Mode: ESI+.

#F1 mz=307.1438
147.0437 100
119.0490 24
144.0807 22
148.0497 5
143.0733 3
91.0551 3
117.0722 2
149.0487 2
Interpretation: Tentatively O=C(C=Cc1ccc(O)cc1)NCCc1c[nH]c2ccccc12 (C19H18N2O2, [M+H]+). Likely class: Indoles and derivatives. RT = 308 s.
Structure candidates for C19H18N2O2 [M+H]+, most likely first: O=C(C=Cc1ccc(O)cc1)NCCc1c[nH]c2ccccc12: 0.57; O=C(C=Cc1ccc(O)cc1)NCCc1cc2ccccc2[nH]1: 0.03; not listed: 0.40
Fragment ions: m/z 147.0437 C9H7O2+ (C10H12N2 lost); m/z 144.0807 C10H10N+ (C9H9NO2 lost); m/z 119.0490 C8H7O+ (C11H12N2O lost)

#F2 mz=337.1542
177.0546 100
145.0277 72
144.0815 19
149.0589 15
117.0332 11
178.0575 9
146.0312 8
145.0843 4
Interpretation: [M+H]+ of C20H20N2O3, probably COc1cc(C=CC(=O)NCCc2c[nH]c3ccccc23)ccc1O. RT = 311 s.
Structure candidates for C20H20N2O3 [M+H]+, most likely first: COc1cc(C=CC(=O)NCCc2c[nH]c3ccccc23)ccc1O: 0.75; not listed: 0.25
Fragment ions: m/z 177.0546 C10H9O3+ feruloyl acylium; m/z 149.0589 C9H9O2+ (piece *C=Cc1ccc(O)c(OC)c1); m/z 145.0277 C9H5O2+ (C11H16N2O lost); m/z 144.0815 C10H10N+ (piece *CCc1c[nH]c2ccccc12); m/z 117.0332 C8H5O+

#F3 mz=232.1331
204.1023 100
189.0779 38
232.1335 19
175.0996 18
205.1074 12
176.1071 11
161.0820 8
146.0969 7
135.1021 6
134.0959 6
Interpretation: Likely formula C14H17NO2 ([M+H]+, ion C14H18NO2+). RT = 314 s.
Structure candidates for C14H17NO2 [M+H]+, most likely first: 6-ethoxy-2,2,4-trimethylquinolin-8-one, CCOC1=CC(=O)C2=NC(C)(C)C=C(C)C2=C1: 0.17; not listed: 0.83
Fragment ions: m/z 232.1335 precursor; m/z 204.1023 C12H14NO2+ (C2H4 lost); m/z 189.0779 C11H11NO2+•; m/z 176.1071 C11H14NO+ (C3H4O lost); m/z 175.0996 C11H13NO+•; m/z 146.0969 C10H12N+ (C4H6O2 lost); m/z 134.0959 C9H12N+ (C5H6O2 lost)

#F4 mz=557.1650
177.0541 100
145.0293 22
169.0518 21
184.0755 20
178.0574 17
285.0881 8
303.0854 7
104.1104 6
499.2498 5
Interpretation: Likely formula C28H30O13 ([M+H-H2O]+, ion C28H29O12+). A better scan would help confirm this. RT = 333 s.
Fragment ions: m/z 303.0854 C16H15O6+; m/z 177.0541 C10H9O3+; m/z 145.0293 C9H5O2+

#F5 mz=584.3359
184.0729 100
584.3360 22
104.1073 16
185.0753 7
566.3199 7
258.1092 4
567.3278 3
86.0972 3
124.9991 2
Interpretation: A weak lead: LPC 22:6;O, C30H50NO8P, [M+H]+. RT = 365 s.
Fragment ions: m/z 584.3360 precursor; m/z 258.1092 C8H21NO6P+; m/z 184.0729 C5H15NO4P+; m/z 104.1073 C5H14NO+

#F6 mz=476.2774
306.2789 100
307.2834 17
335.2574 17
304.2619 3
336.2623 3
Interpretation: Probably LPE 18:3, C23H42NO7P, as [M+H]+. RT = 388 s.
Fragment ions: m/z 335.2574 C21H35O3+ (C2H8NO4P lost); m/z 306.2789 C20H36NO+ (C3H7O6P lost)

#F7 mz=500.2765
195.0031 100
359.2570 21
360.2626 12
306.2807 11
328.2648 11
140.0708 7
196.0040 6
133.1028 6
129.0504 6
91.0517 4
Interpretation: A weak lead: LPE 18:2, C23H44NO7P, [M+Na]+. A better scan would help confirm this. RT = 390 s.
Fragment ions: m/z 360.2626 C17H40NNaO3P+ (C6H4O4 lost); m/z 359.2570 C21H36NaO3+ (C2H8NO4P lost); m/z 328.2648 C22H34NO+ (CH10NaO6P lost); m/z 195.0031 C3H9NaO6P+; m/z 140.0708 C7H10NO2+

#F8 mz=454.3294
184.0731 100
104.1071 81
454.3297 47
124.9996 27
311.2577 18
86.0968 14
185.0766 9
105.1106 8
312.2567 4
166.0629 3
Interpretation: Probably LPC O-14:0, C22H48NO6P, as [M+H]+. RT = 393 s.
Fragment ions: m/z 454.3297 precursor; m/z 311.2577 C19H35O3+ (C3H14NO3P lost); m/z 184.0731 C5H15NO4P+; m/z 124.9996 C2H6O4P+; m/z 104.1071 C5H14NO+; m/z 86.0968 C5H12N+

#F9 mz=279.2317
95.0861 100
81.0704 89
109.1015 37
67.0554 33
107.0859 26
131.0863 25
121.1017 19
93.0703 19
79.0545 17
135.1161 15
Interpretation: Probably FA 18:3, C18H30O2, as [M+H]+. RT = 424 s.
Fragment ions: m/z 135.1161 C10H15+ (C8H16O2 lost); m/z 131.0863 C10H11+ (C8H20O2 lost); m/z 121.1017 C9H13+ (C9H18O2 lost); m/z 109.1015 C8H13+ (C10H18O2 lost); m/z 107.0859 C8H11+ (C10H20O2 lost); m/z 95.0861 C7H11+ (C11H20O2 lost); m/z 93.0703 C7H9+ (C11H22O2 lost); m/z 81.0704 C6H9+ (C12H22O2 lost); m/z 79.0545 C6H7+

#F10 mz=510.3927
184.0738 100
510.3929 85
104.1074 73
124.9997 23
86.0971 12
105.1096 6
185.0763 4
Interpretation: Probably LPC O-18:0, C26H56NO6P, as [M+H]+. RT = 470 s.
Fragment ions: m/z 510.3929 precursor; m/z 184.0738 C5H15NO4P+; m/z 124.9997 C2H6O4P+; m/z 104.1074 C5H14NO+; m/z 86.0971 C5H12N+

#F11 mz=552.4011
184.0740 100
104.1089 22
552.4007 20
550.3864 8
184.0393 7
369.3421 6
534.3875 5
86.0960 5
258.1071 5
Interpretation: Likely formula C28H58NO7P ([M+H]+, ion C28H59NO7P+). Likely class: Glycerophospholipids. RT = 470 s.
Fragment ions: m/z 552.4007 precursor; m/z 184.0740 C5H15NO4P+; m/z 86.0960 C5H12N+

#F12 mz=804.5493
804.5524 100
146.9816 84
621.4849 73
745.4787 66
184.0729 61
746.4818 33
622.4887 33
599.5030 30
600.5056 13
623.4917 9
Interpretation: A weak lead: PC 36:4, C44H80NO8P, [M+Na]+. RT = 570 s.
Fragment ions: m/z 804.5524 precursor; m/z 745.4787 C41H71NaO8P+ (C3H9N lost); m/z 146.9816 C2H5NaO4P+

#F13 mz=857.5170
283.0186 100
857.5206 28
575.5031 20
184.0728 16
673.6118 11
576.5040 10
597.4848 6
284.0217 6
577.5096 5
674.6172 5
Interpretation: Probably PI 34:2, C43H79O13P, as [M+Na]+. RT = 583 s.
Fragment ions: m/z 857.5206 precursor; m/z 283.0186 C6H13NaO9P+; m/z 184.0728 C9H12O4+•

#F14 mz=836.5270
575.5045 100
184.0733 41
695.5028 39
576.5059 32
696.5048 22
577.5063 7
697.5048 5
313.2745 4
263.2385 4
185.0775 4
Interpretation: Ion formula C49H75NO8P+; adduct and structure open. Likely class: Glycerophospholipids. A better scan would help confirm this. RT = 598 s.
Fragment ions: m/z 695.5028 C47H67O4+ (C2H8NO4P lost); m/z 575.5045 C37H67O4+; m/z 313.2745 C19H37O3+; m/z 184.0733 C5H15NO4P+

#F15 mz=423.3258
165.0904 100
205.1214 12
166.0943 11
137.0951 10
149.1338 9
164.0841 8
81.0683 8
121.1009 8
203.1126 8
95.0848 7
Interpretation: By mass alone: 121.1009 C9H13+. RT = 605 s

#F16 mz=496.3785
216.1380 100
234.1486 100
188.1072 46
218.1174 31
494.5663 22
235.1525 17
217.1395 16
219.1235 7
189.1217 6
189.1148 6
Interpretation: Likely formula C32H49NO3 ([M+H]+, ion C32H50NO3+). A better scan would help confirm this. RT = 622 s.
Fragment ions: m/z 234.1486 C14H20NO2+; m/z 218.1174 C13H16NO2+; m/z 216.1380 C14H18NO+; m/z 188.1072 C12H14NO+

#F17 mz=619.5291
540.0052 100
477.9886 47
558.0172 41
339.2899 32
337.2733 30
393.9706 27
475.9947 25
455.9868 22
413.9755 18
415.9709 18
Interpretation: Best ion formula, uncertain: C39H71O5+. Much of the strong signal is not assigned to this ion. RT = 636 s

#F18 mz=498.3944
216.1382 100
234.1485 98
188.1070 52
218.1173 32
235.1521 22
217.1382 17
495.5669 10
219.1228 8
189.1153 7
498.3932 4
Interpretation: Best ion formula, uncertain: C32H52NO3+. RT = 643 s.
Fragment ions: m/z 498.3932 precursor; m/z 234.1485 C14H20NO2+; m/z 218.1173 C13H16NO2+; m/z 216.1382 C14H18NO+; m/z 188.1070 C12H14NO+

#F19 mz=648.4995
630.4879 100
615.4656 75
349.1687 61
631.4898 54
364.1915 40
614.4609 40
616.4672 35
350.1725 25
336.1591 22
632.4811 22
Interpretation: Best ion formula, uncertain: C42H66NO4+. RT = 645 s.
Fragment ions: m/z 632.4811 C42H64O4+•; m/z 630.4879 C42H64NO3+ (H2O lost); m/z 615.4656 C41H61NO3+•; m/z 364.1915 C23H26NO3+; m/z 349.1687 C22H23NO3+•; m/z 336.1591 C21H22NO3+

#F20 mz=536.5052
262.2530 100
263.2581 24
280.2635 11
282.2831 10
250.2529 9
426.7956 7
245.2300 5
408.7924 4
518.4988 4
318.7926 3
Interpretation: Ranked ion formulas (unconfirmed): C34H66NO3+ (40% of fragment height). RT = 656 s

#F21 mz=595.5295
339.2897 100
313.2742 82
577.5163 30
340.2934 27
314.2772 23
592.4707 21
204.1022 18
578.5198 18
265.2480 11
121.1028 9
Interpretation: Ranked ion formulas (unconfirmed): C37H71O5+ (32% of fragment height). Top candidate: [M+H]+ of C37H70O5. If C37H71O5+: main product ions: 339.2897 C21H39O3+, 313.2742 C19H37O3+. RT = 659 s

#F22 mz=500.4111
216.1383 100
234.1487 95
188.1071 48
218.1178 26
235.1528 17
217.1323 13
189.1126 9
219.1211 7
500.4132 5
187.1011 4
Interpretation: Best ion formula, uncertain: C32H54NO3+. RT = 666 s.
Fragment ions: m/z 500.4132 precursor; m/z 234.1487 C14H20NO2+; m/z 218.1178 C13H16NO2+; m/z 216.1383 C14H18NO+; m/z 188.1071 C12H14NO+

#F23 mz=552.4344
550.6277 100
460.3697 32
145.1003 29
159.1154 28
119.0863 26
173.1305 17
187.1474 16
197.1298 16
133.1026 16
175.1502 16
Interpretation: Unknown. RT = 673 s

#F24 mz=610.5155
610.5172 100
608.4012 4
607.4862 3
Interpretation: Ion formula C38H69NNaO3+; adduct and structure open. Another ion of the same compound would help confirm this. RT = 711 s

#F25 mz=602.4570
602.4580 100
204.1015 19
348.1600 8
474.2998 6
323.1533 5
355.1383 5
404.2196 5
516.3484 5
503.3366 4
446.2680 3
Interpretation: Ranked ion formulas (unconfirmed): C40H60NO3+ (51% of fragment height). RT = 727 s

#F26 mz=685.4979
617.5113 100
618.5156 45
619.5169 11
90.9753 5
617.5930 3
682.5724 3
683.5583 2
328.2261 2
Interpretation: Ranked ion formulas (unconfirmed): C35H70N2NaO9+ (64% of fragment height). RT = 755 s

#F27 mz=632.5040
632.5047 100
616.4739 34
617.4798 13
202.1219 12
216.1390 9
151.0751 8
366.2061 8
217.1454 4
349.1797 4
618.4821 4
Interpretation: Ranked ion formulas (unconfirmed): C42H66NO3+ (71% of fragment height). If C42H66NO3+: fragment formulas: 616.4739 C41H62NO3+, 366.2061 C23H28NO3+, 349.1797 C23H25O3+, 216.1390 C14H18NO+, 202.1219 C13H16NO+, 151.0751 C9H11O2+. RT = 769 s

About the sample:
Source given for the study: food metagenome
Acquired on: maXis
Study design: Grain, plant, animal-feed and complex food samples from the Global FoodOmics project were profiled by untargeted LC-MS/MS. The design is a survey of many different foods with no intervention.
Food description: Zeigler Crane maintenance
Method: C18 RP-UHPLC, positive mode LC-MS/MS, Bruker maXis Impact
Material: Grain_mixtures_zoo_foods_corn_base
Extract: ethanol
Dataset: GFOP - Food - Plate22 grain complex
